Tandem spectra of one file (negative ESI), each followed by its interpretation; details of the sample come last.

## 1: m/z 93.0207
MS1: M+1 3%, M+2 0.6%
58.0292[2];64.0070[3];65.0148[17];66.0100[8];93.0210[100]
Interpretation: Ion C3HN4-, likely [M-H]- of C3H2N4; structure open. Observed at 9.9 min. Energy setting: 40.

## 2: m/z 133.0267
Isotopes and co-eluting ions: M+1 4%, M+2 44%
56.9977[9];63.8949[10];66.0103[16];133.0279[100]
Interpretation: Tentative composition C4HN6-. Possibly formed in the source. Observed at 9.8 min. Energy setting: 40.

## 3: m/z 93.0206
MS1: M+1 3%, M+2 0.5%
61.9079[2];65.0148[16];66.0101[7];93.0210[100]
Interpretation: Ion C3HN4-, likely [M-H]- of C3H2N4; structure open. Observed at 9.8 min. Energy setting: 40.

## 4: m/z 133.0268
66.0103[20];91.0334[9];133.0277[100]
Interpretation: Tentative composition C4HN6-. Possibly formed in the source. Observed at 9.8 min. Energy setting: 40.

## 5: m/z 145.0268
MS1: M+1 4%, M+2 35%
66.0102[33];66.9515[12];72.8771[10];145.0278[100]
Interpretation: Composition C5HN6-; not identified further. This scan alone may not settle the call. Observed at 9.9 min. Energy setting: 40.

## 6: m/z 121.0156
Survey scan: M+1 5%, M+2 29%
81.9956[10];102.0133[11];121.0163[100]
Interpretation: Tentative composition C4HN4O-. This scan alone may not settle the call. Observed at 9.9 min. Energy setting: 40.

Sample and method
MS platform: Thermo Orbitrap Exploris 120
Run type: pooled QC
Sample: material: Colon; chromatography: HILIC; Atlantis Premier BEH Z-HILIC Column (2.1 × 100 mm, 1.7 μm)
Study: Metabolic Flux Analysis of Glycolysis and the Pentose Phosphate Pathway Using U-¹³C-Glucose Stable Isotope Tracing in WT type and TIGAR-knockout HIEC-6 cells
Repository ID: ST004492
